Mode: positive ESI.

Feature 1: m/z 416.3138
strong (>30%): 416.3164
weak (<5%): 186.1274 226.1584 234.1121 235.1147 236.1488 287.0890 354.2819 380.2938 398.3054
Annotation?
Composition C26H42NO3+; not identified further. This scan alone may not settle the call. Confidence 0.94. RT 8.3 min.
Peak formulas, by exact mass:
  416.3164 C26H42NO3+ precursor
  380.2938 C26H38NO+ (2 H2O lost)
  234.1121 C13H16NO3+
  226.1584 C16H20N+
  186.1274 C13H16N+

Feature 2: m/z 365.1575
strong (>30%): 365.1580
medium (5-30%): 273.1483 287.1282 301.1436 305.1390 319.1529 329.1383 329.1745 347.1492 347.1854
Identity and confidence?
Ion C19H25O7+, likely [M+H]+ of C19H24O7; structure open. RT 8.5 min.

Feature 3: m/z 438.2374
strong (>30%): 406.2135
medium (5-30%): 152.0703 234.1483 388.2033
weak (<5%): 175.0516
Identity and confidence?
Low-mass fragments fit 152.0703 C8H10NO2+. Tentative formulas, best first: C23H37NO5P+ (88% of fragment height). RT 8.6 min.

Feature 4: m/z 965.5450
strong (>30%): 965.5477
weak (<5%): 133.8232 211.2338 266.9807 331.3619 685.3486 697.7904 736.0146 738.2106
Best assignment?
Composition C42H86NaO22+; not identified further. Another ion of the same compound would help confirm this. RT 8.7 min.

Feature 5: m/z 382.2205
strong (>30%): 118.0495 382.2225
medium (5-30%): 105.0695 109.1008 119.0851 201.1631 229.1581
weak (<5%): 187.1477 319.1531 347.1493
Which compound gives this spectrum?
Best ion formula, uncertain: C20H32NO6+. Confidence 0.71. RT 8.8 min.
Peak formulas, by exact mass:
  382.2225 C20H32NO6+ precursor
  319.1531 C18H23O5+ (C2H9NO lost)
  229.1581 C16H21O+
  201.1631 C15H21+
  187.1477 C14H19+
  119.0851 C9H11+
  118.0495 C4H8NO3+
  109.1008 C8H13+
  105.0695 C8H9+

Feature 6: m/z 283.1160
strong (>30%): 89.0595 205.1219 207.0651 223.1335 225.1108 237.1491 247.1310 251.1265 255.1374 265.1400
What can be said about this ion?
Best ion formula, uncertain: C14H19O6+. RT 8.8 min.

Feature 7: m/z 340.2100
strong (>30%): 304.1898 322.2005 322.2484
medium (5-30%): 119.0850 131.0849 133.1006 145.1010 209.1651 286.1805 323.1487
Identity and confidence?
Ion C18H30NO5+, likely [M+H]+ of C18H29NO5; structure open. Confidence 0.79. RT 9.1 min.
Peak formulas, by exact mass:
  322.2005 C18H28NO4+ (H2O lost)
  304.1898 C18H26NO3+ (2 H2O lost)
  145.1010 C11H13+
  133.1006 C10H13+
  131.0849 C10H11+
  119.0850 C9H11+

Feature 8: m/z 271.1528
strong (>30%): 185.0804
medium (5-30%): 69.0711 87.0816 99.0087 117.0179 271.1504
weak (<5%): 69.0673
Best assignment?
Low-mass fragments fit 117.0179 C4H5O4+. Tentative formulas, best first: C14H23O5+ (34% of fragment height). RT 9.2 min.

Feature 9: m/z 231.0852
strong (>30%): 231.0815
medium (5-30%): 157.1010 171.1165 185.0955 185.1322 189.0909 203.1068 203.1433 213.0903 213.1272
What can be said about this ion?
Low-mass fragments fit 171.1165 C13H15+, 157.1010 C12H13+. RT 9.8 min.

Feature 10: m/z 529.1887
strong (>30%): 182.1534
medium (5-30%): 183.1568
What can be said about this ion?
Best ion formula, uncertain: C24H33O13+. This scan alone may not settle the call. Some main peaks are unassigned, so the spectrum may be mixed. RT 10.0 min.

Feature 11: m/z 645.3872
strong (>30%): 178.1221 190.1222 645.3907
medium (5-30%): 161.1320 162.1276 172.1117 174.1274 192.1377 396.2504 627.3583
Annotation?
Low-mass fragments fit 174.1274 C12H16N+, 172.1117 C12H14N+, 162.1276 C11H16N+, 161.1320 C12H17+. Tentative formulas, best first: C39H53N2O6+ (91% of fragment height). RT 10.1 min.

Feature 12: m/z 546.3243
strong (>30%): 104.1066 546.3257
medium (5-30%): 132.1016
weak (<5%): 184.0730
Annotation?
Low-mass fragments fit 132.1016 C6H14NO2+, 104.1066 C5H14NO+. RT 10.3 min.

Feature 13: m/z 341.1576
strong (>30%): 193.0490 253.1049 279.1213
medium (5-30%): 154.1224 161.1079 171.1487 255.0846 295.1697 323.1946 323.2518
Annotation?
Ion C17H25O7+, likely [M+H]+ of C17H24O7; structure open. RT 10.3 min.

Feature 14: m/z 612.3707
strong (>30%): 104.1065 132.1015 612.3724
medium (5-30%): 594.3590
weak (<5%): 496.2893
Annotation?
Low-mass fragments fit 132.1015 C6H14NO2+, 104.1065 C5H14NO+. RT 10.4 min.

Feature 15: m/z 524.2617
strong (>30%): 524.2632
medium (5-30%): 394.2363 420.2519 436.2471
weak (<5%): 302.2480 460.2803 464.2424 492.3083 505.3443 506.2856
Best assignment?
Best ion formula, uncertain: C30H38NO7+. Confidence 0.69. RT 10.7 min.
Peak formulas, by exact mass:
  524.2632 C30H38NO7+ precursor
  464.2424 C28H34NO5+ (C2H4O2 lost)
  436.2471 C27H34NO4+ (C3H4O3 lost)
  420.2519 C27H34NO3+
  394.2363 C25H32NO3+

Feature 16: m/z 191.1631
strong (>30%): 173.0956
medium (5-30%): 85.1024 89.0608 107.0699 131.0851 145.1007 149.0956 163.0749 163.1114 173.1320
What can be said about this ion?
Best ion formula, uncertain: C10H23O3+. The call may need more than this one scan. RT 10.8 min.

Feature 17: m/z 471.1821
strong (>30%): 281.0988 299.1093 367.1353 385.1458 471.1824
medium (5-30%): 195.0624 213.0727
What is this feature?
Likely CC(O)CC(=O)OC(C)CC(=O)OC(C)CC(=O)OC(C)CC(=O)OC(C)CC(=O)O (C20H32O11, [M+Na]+). Likely class: Carboxylic acids and derivatives. Confidence 0.78. RT 10.9 min.
Peak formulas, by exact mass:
  471.1824 C20H32NaO11+ precursor
  385.1458 C16H26NaO9+ (C4H6O2 lost)
  367.1353 C16H24NaO8+
  299.1093 C12H20NaO7+
  281.0988 C12H18NaO6+
  213.0727 C8H14NaO5+
  195.0624 C8H12NaO4+
Chance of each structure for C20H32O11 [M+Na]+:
  CC(O)CC(=O)OC(C)CC(=O)OC(C)CC(=O)OC(C)CC(=O)OC(C)CC(=O)O 78%
  none of these 22%

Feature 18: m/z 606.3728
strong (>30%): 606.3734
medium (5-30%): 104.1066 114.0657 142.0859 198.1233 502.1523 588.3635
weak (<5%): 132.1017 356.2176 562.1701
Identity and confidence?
Best ion formula, uncertain: C32H52N3O8+. Confidence 0.64. RT 11.3 min.
Peak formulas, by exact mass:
  606.3734 C32H52N3O8+ precursor
  588.3635 C32H50N3O7+ (H2O lost)
  356.2176 C17H30N3O5+
  198.1233 C9H16N3O2+
  142.0859 C7H12NO2+
  132.1017 C6H14NO2+
  114.0657 C4H8N3O+
  104.1066 C5H14NO+

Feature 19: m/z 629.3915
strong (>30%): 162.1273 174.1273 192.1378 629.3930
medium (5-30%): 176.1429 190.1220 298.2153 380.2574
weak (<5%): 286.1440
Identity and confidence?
Low-mass fragments fit 174.1273 C12H16N+, 162.1273 C11H16N+. Tentative formulas, best first: C39H53N2O5+ (90% of fragment height). RT 11.3 min.

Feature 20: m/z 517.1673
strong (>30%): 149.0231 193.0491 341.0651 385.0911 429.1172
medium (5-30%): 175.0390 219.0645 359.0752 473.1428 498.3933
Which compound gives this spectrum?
Ion C26H29O11+, likely [M+H]+ of C26H28O11; structure open. Likely class: Carboxylic acids and derivatives. Confidence 0.88. RT 11.4 min.
Peak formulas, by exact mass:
  473.1428 C24H25O10+ (C2H4O lost)
  429.1172 C22H21O9+ (C4H8O2 lost)
  385.0911 C20H17O8+
  359.0752 C18H15O8+
  341.0651 C18H13O7+
  219.0645 C12H11O4+
  193.0491 C10H9O4+
  175.0390 C10H7O3+
  149.0231 C8H5O3+
Chance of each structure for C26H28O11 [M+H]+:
  O=C1OCCOCCOCCOC(=O)c2ccc(cc2)C(=O)OCCOCCOC(=O)c2ccc1cc2 (in silico) 9%
  O=C1OCCOCCOCCOCCOC(=O)c2ccc(cc2)C(=O)OCCOC(=O)c2ccc1cc2 (in silico) 3%
  none of these 88%

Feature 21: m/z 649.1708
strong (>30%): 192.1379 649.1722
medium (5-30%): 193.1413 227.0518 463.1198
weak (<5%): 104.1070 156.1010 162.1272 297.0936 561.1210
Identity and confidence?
Composition C28H34NaO16+; not identified further. Another ion of the same compound would help confirm this. RT 11.4 min.

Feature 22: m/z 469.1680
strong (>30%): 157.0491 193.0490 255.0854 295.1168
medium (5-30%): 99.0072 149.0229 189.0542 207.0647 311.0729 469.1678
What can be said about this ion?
Ion C22H29O11+, likely [M+H]+ of C22H28O11; structure open. Confidence 0.84. RT 11.8 min.
Peak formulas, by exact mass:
  469.1678 C22H29O11+ precursor
  295.1168 C15H19O6+
  255.0854 C12H15O6+
  207.0647 C11H11O4+
  193.0490 C10H9O4+
  189.0542 C11H9O3+
  157.0491 C7H9O4+
  149.0229 C8H5O3+
  99.0072 C4H3O3+

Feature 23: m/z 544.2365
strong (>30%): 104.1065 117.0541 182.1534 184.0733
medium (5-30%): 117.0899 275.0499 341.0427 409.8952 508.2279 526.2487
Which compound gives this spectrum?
Low-mass fragments fit 117.0541 C5H9O3+, 104.1065 C5H14NO+. RT 11.8 min.

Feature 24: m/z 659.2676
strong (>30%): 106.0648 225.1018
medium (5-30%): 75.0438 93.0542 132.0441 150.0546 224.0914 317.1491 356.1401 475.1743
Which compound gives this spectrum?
Ion C35H39N4O9+, likely [M+H]+ of C35H38N4O9; structure open. Likely class: Benzene and substituted derivatives. Confidence 0.90. RT 11.9 min.
Peak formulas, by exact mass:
  475.1743 C28H27O7+
  317.1491 C17H21N2O4+
  225.1018 C14H13N2O+
  224.0914 C11H14NO4+
  150.0546 C8H8NO2+
  132.0441 C8H6NO+
  106.0648 C7H8N+
  93.0542 C3H9O3+
  75.0438 C3H7O2+
Chance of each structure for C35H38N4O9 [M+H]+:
  O=C(Nc1ccc(Cc2ccc(NC(=O)OCC(O)CO)cc2)cc1)Nc1ccc(Cc2ccc(NC(=O)OCC(O)CO)cc2)cc1 (in silico) 20%
  none of these 80%

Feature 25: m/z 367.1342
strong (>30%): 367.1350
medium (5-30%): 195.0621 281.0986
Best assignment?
[M+Na]+ of C16H24O8; best candidate, uncertain: CC1CC(=O)OC(C)CC(=O)OC(C)CC(=O)OC(C)CC(=O)O1. Confidence 0.69. RT 12.2 min.
Peak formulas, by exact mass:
  367.1350 C16H24NaO8+ precursor
  281.0986 C12H18NaO6+ (C4H6O2 lost)
  195.0621 C8H12NaO4+
Chance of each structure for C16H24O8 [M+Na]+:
  CC1CC(=O)OC(C)CC(=O)OC(C)CC(=O)OC(C)CC(=O)O1 69%
  none of these 31%

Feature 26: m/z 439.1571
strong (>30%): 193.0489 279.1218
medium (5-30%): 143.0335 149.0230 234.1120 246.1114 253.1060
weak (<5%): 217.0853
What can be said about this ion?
Ion C21H27O10+, likely [M+H]+ of C21H26O10; structure open. Confidence 0.77. RT 12.3 min.
Peak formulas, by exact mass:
  279.1218 C15H19O5+
  253.1060 C13H17O5+
  217.0853 C13H13O3+
  193.0489 C10H9O4+
  149.0230 C8H5O3+
  143.0335 C6H7O4+

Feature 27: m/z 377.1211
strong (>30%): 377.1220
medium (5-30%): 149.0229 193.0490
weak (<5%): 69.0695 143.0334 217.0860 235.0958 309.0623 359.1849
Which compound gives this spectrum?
Ion C19H21O8+, likely [M+H]+ of C19H20O8; structure open. Confidence 0.74. RT 12.4 min.
Peak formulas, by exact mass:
  377.1220 C19H21O8+ precursor
  235.0958 C13H15O4+
  217.0860 C13H13O3+
  193.0490 C10H9O4+
  149.0229 C8H5O3+
  143.0334 C6H7O4+
  69.0695 C5H9+

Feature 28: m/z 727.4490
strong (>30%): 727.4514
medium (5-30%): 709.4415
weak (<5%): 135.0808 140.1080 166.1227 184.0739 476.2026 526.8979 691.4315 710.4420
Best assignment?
Ion C41H63N2O9+, likely [M+H]+ of C41H62N2O9; structure open. This scan alone may not settle the call. Confidence 0.71. RT 12.5 min.
Peak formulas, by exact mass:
  727.4514 C41H63N2O9+ precursor
  709.4415 C41H61N2O8+ (H2O lost)
  166.1227 C10H16NO+
  135.0808 C9H11O+

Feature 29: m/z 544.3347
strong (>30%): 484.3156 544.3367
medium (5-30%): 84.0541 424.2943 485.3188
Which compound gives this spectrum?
Ion C30H46N3O6+, likely [M+H]+ of C30H45N3O6; structure open. This scan alone may not settle the call. Confidence 0.80. RT 12.7 min.
Peak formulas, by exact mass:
  544.3367 C30H46N3O6+ precursor
  484.3156 C28H42N3O4+ (C2H4O2 lost)
  424.2943 C26H38N3O2+

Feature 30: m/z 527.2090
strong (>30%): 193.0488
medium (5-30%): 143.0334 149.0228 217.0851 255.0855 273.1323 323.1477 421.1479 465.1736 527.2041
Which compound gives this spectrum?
Best ion formula, uncertain: C25H35O12+. Confidence 0.69. RT 12.7 min.
Peak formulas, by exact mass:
  527.2041 C25H35O12+ precursor
  465.1736 C23H29O10+ (C2H6O2 lost)
  421.1479 C21H25O9+
  323.1477 C17H23O6+
  273.1323 C13H21O6+
  255.0855 C12H15O6+
  217.0851 C13H13O3+
  193.0488 C10H9O4+
  149.0228 C8H5O3+
  143.0334 C6H7O4+

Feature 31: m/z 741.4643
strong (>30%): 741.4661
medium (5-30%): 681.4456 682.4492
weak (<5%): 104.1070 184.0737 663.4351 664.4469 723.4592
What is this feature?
Losses from the precursor: C2H4O2 to 681.4456. Low-mass fragments fit 104.1070 C5H14NO+. RT 12.8 min.

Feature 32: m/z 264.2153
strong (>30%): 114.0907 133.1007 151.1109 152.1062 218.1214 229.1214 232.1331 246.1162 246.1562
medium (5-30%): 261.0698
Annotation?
No confident match or formula. RT 13.0 min.

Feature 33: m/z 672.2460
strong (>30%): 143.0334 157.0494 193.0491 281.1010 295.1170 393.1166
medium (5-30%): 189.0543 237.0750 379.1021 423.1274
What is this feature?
Ion C30H42NO16+, likely [M+NH4]+ of C30H38O16; structure open. Confidence 0.80. RT 13.1 min.
Peak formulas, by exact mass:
  423.1274 C20H23O10+
  393.1166 C19H21O9+
  379.1021 C18H19O9+
  295.1170 C15H19O6+
  281.1010 C14H17O6+
  237.0750 C12H13O5+
  193.0491 C10H9O4+
  189.0543 C11H9O3+
  157.0494 C7H9O4+
  143.0334 C6H7O4+

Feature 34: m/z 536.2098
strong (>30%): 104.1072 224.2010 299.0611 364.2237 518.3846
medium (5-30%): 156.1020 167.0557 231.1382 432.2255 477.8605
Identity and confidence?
Composition C26H34NO11+; not identified further. This scan alone may not settle the call. RT 13.2 min.

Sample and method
Source given for the study: environmental samples
Mass spectrometer: LTQ Orbitrap Elite
Study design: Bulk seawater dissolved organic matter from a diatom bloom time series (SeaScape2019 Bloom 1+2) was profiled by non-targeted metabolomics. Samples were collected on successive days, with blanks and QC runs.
Extract: solid phase extraction, PPL 200 mg
Material: bulk seawater dissolved organic matter
Project: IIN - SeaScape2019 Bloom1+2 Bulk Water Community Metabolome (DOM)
